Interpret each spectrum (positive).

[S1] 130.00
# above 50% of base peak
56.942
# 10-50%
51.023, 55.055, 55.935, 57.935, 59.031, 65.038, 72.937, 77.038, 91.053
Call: Not annotated. Elutes at 1129 s.

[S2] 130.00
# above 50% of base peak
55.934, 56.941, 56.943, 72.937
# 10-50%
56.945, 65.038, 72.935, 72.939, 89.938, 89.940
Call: Unknown. Elutes at 1463 s.

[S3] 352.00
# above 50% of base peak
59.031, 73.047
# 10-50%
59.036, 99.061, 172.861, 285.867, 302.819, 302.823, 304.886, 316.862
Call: Likely inorganic or metal-containing ion. A better scan would help confirm this. Elutes at 1394 s.

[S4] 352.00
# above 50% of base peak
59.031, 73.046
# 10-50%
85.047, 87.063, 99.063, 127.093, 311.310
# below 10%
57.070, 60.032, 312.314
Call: Low-mass fragments fit 57.070 C4H9+. Elutes at 1131 s.

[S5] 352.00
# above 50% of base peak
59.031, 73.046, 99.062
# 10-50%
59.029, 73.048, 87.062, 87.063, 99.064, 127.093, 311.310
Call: Not annotated. Elutes at 1184 s.

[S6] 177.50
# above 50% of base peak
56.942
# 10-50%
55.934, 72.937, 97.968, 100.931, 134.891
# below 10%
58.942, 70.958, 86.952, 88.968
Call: Likely inorganic or metal-containing ion. A better scan would help confirm this. Elutes at 1397 s.

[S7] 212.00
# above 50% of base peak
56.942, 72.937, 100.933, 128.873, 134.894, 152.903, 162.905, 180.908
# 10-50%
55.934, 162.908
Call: Likely inorganic or metal-containing ion. A better scan would help confirm this. Elutes at 1394 s.

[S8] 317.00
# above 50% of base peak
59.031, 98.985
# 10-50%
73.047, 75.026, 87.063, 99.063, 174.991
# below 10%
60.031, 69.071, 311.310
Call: No annotation. Elutes at 1177 s.

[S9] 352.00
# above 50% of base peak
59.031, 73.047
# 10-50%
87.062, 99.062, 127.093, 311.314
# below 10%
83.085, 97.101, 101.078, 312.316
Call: Low-mass fragments fit 97.101 C7H13+, 83.085 C6H11+. Elutes at 1227 s.

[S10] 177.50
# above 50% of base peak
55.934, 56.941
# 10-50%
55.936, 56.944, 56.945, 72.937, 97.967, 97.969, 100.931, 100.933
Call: Likely inorganic or metal-containing ion. A better scan would help confirm this. Elutes at 1418 s.

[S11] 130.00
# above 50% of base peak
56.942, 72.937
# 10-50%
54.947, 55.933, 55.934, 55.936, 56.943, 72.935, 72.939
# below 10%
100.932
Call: Likely inorganic or metal-containing ion. A better scan would help confirm this. Elutes at 1393 s.

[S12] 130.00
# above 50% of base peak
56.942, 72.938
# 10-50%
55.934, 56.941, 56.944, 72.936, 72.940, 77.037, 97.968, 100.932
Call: Likely inorganic or metal-containing ion. A better scan would help confirm this. Elutes at 1432 s.

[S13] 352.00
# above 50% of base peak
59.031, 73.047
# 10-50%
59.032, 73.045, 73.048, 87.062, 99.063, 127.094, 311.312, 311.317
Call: No confident match or formula. Elutes at 1368 s.

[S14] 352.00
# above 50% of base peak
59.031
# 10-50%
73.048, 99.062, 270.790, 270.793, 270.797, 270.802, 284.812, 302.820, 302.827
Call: Likely inorganic or metal-containing ion. Elutes at 1440 s.

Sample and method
Species named by the depositors: Water
Method: in-house method, reversed-phase LC-HRMS
Material: river water passive sampler extract
Tags: Network
